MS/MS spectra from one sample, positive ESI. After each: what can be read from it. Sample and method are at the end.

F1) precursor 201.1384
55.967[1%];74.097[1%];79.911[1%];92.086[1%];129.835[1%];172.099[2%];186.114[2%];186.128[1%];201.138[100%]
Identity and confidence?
Likely formula C13H16N2 ([M+H]+, ion C13H17N2+). It comes off at 9.4 min.

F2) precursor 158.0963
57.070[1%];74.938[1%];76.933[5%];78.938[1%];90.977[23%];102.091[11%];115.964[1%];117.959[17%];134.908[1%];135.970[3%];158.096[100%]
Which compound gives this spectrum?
Reads as inorganic or metal-containing ion. A better scan would help confirm this. It comes off at 9.2 min.

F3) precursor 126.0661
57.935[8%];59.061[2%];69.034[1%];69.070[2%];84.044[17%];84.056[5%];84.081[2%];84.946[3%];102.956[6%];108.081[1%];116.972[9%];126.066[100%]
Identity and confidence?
Likely formula C5H7N3O ([M+H]+, ion C5H8N3O+). It comes off at 9.4 min.

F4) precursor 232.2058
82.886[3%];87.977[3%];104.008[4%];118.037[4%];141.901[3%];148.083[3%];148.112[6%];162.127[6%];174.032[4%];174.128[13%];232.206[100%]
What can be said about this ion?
Likely formula C16H25N ([M+H]+, ion C16H26N+). A better scan would help confirm this. It comes off at 9.3 min.
Peak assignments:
- 148.112 = C10H14N+ (C6H12 lost)
- 162.127 = C11H16N+ (C5H10 lost)
- 174.128 = C12H16N+ (C4H10 lost)
- 232.206 = C16H26N+ (precursor)

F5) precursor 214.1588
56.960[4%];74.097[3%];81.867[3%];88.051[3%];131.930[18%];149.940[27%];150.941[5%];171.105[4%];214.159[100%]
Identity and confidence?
Reads as inorganic or metal-containing ion. A better scan would help confirm this. It comes off at 9.5 min.

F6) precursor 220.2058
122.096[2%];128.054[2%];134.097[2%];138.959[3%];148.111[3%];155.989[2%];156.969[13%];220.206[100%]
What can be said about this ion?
Ion formula C15H26N+; adduct and structure open. A better scan would help confirm this. It comes off at 9.4 min.

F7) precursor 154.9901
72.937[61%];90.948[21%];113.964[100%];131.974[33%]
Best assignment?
Reads as inorganic or metal-containing ion. It comes off at 9.2 min.

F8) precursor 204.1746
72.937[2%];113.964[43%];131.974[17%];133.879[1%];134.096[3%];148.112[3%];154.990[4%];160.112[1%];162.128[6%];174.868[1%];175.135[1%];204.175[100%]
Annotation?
Tentative composition C14H22N+. A better scan would help confirm this. It comes off at 9.4 min.

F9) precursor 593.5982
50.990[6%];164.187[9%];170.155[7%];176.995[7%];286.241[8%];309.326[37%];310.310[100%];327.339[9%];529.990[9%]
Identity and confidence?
[M+H]+ of C38H76N2O2; probably CCCCCCCCCCCCCCCCCC(=O)NCCNC(=O)CCCCCCCCCCCCCCCCC or a near isomer. Class: Fatty Acyls. It comes off at 9.3 min.
Ranked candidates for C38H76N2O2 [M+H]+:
- CCCCCCCCCCCCCCCCCC(=O)NCCNC(=O)CCCCCCCCCCCCCCCCC (0.73)
- none of these (0.27)
Peak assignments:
- 170.155 = C10H20NO+
- 309.326 = C20H41N2+
- 310.310 = C20H40NO+

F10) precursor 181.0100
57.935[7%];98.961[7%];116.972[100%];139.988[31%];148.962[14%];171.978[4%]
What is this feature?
Reads as inorganic or metal-containing ion. It comes off at 9.5 min.

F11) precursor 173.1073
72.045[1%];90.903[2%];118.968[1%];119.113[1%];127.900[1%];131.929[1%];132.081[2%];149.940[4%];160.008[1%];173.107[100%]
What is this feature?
Reads as inorganic or metal-containing ion. It comes off at 9.4 min.

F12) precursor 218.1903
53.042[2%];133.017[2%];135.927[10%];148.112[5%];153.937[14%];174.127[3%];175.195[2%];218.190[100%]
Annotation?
Tentative composition C15H24N+. A better scan would help confirm this. It comes off at 9.5 min.

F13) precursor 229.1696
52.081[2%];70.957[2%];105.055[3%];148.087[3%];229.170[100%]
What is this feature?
Tentative composition C15H21N2+. A better scan would help confirm this. It comes off at 9.3 min.

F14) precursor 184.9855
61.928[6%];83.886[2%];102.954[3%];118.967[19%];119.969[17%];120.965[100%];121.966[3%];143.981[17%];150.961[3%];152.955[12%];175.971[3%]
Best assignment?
Reads as inorganic or metal-containing ion. It comes off at 9.2 min.

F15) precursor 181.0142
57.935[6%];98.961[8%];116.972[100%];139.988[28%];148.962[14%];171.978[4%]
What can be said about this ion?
Reads as inorganic or metal-containing ion. It comes off at 9.3 min.

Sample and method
Source: Rattus
MS platform: Q Exactive
Preparation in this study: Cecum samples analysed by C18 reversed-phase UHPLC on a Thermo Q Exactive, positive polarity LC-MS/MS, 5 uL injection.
Material: cecum
Method: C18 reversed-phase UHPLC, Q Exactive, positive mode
Data set: SEED - Rat Cecum
Repository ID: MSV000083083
